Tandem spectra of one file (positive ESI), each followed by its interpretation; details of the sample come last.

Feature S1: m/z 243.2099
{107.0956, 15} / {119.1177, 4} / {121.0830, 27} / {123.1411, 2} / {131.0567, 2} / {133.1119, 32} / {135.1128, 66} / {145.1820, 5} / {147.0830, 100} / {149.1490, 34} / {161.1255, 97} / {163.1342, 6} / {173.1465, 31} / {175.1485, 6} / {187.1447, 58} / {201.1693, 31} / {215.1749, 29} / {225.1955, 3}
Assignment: The ion is C18H27+. A better scan would help confirm this. Some main peaks are unassigned, so the spectrum may be mixed. Eluted at 1762 s.

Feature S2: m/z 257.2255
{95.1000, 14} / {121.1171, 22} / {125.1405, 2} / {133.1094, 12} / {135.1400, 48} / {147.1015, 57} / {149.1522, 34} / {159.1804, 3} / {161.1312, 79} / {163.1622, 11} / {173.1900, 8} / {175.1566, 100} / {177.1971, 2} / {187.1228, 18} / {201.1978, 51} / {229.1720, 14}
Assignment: The ion is C19H29+. A better scan would help confirm this. Some main peaks are unassigned, so the spectrum may be mixed. Eluted at 1763 s.

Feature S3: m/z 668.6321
{295.1627, 3} / {311.2961, 26} / {369.3712, 100} C24H49O2+ / {383.2469, 2} / {386.4095, 3} / {423.8813, 3} / {650.6574, 10} / {651.6067, 3}
Assignment: Tentative composition C45H82NO2+. Eluted at 1765 s.

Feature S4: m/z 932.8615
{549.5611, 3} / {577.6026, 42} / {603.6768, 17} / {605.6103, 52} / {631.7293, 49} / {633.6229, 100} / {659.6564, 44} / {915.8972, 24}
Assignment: Tentative composition C59H114NO6+. Eluted at 1766 s.

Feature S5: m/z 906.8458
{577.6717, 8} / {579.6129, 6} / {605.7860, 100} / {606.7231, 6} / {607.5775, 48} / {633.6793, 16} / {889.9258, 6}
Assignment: The ion is C57H112NO6+. A better scan would help confirm this. Eluted at 1768 s.

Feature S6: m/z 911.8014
{599.5950, 8} C38H79O4+ / {601.6203, 3} / {605.6611, 11} / {607.6890, 5} / {627.6403, 100} C44H83O+ / {628.5908, 16} / {629.6133, 42} / {630.5918, 6} / {655.6546, 12}
Assignment: Tentative composition C59H107O6+. Eluted at 1769 s.

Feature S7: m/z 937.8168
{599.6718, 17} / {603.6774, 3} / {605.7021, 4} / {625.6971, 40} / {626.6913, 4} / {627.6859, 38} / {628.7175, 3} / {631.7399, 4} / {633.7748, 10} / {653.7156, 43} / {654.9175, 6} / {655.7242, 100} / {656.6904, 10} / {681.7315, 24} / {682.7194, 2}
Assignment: The ion is C59H110NaO6+. A better scan would help confirm this. Eluted at 1770 s.

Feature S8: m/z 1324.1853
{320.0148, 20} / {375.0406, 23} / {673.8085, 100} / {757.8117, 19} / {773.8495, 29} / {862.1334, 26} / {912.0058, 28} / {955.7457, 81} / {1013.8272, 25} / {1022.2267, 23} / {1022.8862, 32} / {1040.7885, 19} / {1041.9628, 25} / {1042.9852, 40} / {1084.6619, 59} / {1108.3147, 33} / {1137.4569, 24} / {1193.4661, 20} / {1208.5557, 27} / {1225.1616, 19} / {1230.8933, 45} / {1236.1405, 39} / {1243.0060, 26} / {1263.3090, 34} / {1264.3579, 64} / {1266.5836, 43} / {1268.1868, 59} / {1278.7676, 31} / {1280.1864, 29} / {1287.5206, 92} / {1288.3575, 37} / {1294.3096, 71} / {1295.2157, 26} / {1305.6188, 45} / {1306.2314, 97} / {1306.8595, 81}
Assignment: Tentative composition C90H156NaO4+. This ion alone may not settle the call. Eluted at 1770 s.

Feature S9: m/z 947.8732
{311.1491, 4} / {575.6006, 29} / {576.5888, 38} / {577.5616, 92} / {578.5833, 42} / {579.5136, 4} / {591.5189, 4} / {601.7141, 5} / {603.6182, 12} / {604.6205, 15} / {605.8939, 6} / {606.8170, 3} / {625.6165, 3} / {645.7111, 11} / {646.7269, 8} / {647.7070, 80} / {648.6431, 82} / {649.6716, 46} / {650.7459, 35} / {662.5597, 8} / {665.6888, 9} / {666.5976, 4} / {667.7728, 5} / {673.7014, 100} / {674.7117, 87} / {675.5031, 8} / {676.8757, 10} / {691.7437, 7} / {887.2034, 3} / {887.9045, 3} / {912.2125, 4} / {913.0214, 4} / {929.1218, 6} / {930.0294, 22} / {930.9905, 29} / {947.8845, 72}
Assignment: Tentative composition C59H115N2O6+. A better scan would help confirm this. Eluted at 1772 s.

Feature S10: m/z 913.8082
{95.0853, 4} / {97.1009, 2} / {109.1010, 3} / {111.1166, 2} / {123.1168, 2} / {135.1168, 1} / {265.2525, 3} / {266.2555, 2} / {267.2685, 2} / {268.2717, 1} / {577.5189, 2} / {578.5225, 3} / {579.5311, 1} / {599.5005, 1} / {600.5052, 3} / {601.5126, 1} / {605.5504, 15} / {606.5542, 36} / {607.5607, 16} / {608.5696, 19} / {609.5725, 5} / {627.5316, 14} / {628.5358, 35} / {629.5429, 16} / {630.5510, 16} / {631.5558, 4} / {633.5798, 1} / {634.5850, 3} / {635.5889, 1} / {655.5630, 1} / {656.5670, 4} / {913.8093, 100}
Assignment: By mass alone: 123.1168 C9H15+, 109.1010 C8H13+, 97.1009 C7H13+, 95.0853 C7H11+. Eluted at 1772 s.

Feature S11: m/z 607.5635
{93.0694, 2} / {95.0852, 48} C7H11+ / {96.0885, 4} / {97.1008, 24} C7H13+ / {98.1041, 2} / {107.0853, 1} / {109.1009, 36} C8H13+ / {110.1041, 3} / {111.1165, 14} C8H15+ / {112.1197, 1} / {121.1010, 5} C9H13+ / {122.1043, 2} / {123.1166, 21} C9H15+ / {124.1199, 1} / {125.1323, 4} C9H17+ / {135.1167, 4} C10H15+ / {136.1200, 2} / {137.1323, 11} C10H17+ / {149.1322, 2} C11H17+ / {151.1480, 5} C11H19+ / {165.1636, 3} C12H21+ / {179.1791, 1} / {193.1948, 1} / {239.2373, 1} / {247.2421, 1} / {248.2449, 1} / {249.2577, 4} C18H33+ / {265.2526, 2} C18H33O+ / {266.2555, 3} / {267.2681, 13} C18H35O+ / {268.2712, 1} / {495.2655, 3} / {607.5637, 100} precursor
Assignment: The ion is C39H75O4+. Class: Glycerolipids. Eluted at 1774 s.

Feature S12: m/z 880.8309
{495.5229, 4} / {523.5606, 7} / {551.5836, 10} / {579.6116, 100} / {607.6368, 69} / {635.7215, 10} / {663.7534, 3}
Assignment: Tentative composition C55H110NO6+. Eluted at 1777 s.

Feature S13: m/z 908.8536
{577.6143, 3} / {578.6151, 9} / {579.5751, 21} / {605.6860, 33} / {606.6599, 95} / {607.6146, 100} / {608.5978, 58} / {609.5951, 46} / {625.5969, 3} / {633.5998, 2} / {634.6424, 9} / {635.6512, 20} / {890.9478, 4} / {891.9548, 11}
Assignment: Tentative composition C57H112NO6+. The selected precursor is its M+2 isotope peak. Eluted at 1780 s.

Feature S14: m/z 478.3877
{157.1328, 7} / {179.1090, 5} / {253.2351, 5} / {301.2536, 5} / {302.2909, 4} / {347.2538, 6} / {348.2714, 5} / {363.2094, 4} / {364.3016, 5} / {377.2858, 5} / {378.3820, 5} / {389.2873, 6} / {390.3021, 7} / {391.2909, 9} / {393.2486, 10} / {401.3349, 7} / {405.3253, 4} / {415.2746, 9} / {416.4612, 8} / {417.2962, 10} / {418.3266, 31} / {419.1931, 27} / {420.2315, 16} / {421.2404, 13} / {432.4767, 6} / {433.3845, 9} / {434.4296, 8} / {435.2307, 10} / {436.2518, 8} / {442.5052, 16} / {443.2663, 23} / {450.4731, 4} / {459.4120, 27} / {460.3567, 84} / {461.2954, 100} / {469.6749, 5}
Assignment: Tentative composition C29H52NO4+. A better scan would help confirm this. Eluted at 1808 s.

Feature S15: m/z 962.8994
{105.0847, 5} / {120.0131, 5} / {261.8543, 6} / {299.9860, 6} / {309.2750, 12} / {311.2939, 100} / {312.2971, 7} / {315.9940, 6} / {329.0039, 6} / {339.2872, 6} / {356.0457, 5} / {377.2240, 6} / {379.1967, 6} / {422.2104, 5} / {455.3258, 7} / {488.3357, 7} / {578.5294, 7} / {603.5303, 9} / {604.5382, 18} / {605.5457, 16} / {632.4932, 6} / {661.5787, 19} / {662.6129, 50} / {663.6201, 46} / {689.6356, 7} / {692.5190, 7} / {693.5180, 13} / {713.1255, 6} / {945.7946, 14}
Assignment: The ion is C61H118NO6+. The selected precursor is its M+2 isotope peak. Eluted at 1819 s.

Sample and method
Source: Homo sapiens
MS platform: LTQ Velos ETD
Study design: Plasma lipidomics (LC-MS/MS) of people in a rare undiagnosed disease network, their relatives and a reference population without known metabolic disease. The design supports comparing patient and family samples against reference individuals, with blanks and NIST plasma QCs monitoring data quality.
Material: blood plasma
Method: LC-MS/MS lipidomics positive mode
Clinical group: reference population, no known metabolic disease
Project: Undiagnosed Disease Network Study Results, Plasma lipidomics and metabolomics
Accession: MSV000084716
